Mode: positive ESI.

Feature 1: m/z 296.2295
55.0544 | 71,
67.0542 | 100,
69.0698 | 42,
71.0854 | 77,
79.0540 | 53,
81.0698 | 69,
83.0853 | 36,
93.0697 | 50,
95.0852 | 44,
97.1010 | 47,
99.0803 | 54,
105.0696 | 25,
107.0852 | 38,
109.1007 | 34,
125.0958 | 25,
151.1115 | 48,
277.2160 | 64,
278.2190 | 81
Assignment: The ion is C18H31O3+. What was isolated is the M+1 isotope of that ion. (p = 0.98). RT = 6.3 min

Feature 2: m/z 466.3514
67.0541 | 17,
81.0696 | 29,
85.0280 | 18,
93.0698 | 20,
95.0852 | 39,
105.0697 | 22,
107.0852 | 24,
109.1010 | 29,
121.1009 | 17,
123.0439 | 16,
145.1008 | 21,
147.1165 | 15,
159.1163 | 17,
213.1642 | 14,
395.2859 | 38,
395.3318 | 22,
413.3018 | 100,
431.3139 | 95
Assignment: Likely formula C27H44O5 ([M+NH4]+, ion C27H48NO5+). Class: Steroids and steroid derivatives. (p = 0.92). RT = 6.4 min.
Peaks:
67.0541 = C5H7+
81.0696 = C6H9+
85.0280 = C4H5O2+
93.0698 = C7H9+
95.0852 = C7H11+
105.0697 = C8H9+
107.0852 = C8H11+
109.1010 = C8H13+
121.1009 = C9H13+
123.0439 = C7H7O2+
145.1008 = C11H13+
147.1165 = C11H15+
159.1163 = C12H15+
213.1642 = C16H21+
431.3139 = C27H43O4+
Ranked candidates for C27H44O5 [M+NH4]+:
CC(C)CC1(O)CC(C)C2C1C(=O)C1C3C(O)C(O)C4CC(O)CCC4(C)C3CCC12C 11%
CC(CCC(O)C(C)C(=O)O)C1CCC2C3C(O)C=C4CC(O)CCC4(C)C3CCC12C 4%
C=CCC1C(O)C2C(CC(O)C3(C)C(C(C)CCC(=O)O)CCC23)C2(C)CCC(O)CC12 4%
none of these 81%

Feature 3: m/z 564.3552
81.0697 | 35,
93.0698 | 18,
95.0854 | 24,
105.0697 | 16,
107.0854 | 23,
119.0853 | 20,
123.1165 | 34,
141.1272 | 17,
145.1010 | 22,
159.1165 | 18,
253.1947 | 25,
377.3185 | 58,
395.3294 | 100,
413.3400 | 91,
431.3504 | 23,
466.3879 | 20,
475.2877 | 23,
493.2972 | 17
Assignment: The ion is C28H54NO8S+. Class: Steroids and steroid derivatives. (p = 0.99). RT = 6.4 min.
Peaks:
81.0697 = C6H9+
93.0698 = C7H9+
95.0854 = C7H11+
105.0697 = C8H9+
107.0854 = C8H11+
119.0853 = C9H11+
123.1165 = C9H15+
141.1272 = C9H17O+
145.1010 = C11H13+
159.1165 = C12H15+
253.1947 = C19H25+
466.3879 = C28H52NO4+
475.2877 = C28H43O4S+
493.2972 = C28H45O5S+

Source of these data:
Source: Mus musculus
MS platform: Q Exactive
Material: feces
Genotype: wild type
Extract: 70% methanol
Project: BAAT knockout mouse metabolome
Repository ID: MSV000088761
